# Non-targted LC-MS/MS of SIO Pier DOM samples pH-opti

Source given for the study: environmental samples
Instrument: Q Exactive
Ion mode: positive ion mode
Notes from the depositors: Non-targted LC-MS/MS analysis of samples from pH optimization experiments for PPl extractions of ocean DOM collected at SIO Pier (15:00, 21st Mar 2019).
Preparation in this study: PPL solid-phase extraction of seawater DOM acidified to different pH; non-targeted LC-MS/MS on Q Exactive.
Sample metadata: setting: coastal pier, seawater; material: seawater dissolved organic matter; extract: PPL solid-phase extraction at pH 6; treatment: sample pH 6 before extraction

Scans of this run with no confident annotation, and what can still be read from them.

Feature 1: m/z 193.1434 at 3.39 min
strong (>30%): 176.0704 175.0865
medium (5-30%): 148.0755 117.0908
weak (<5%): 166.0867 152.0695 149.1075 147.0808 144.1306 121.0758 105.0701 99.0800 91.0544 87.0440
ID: Best ion formula, uncertain: C9H21O4+. A better scan would help confirm this. Some main peaks are unassigned, so the spectrum may be mixed.

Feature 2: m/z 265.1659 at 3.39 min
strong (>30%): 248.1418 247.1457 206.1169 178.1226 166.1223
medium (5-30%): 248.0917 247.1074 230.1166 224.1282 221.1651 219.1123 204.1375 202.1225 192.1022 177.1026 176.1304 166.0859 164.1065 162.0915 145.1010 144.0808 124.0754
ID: Fragments with one fitting formula: 166.1223 C10H16NO+, 164.1065 C10H14NO+, 145.1010 C11H13+, 144.0808 C10H10N+, 124.0754 C7H10NO+. No formula scored well. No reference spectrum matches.

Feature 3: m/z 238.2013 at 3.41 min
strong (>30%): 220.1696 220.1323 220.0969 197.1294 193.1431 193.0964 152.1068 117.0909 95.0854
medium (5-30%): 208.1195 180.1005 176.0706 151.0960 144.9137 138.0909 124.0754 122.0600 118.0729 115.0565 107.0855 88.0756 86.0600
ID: Best ion formula, uncertain: C11H28NO4+. This spectrum alone may not be enough to confirm it.
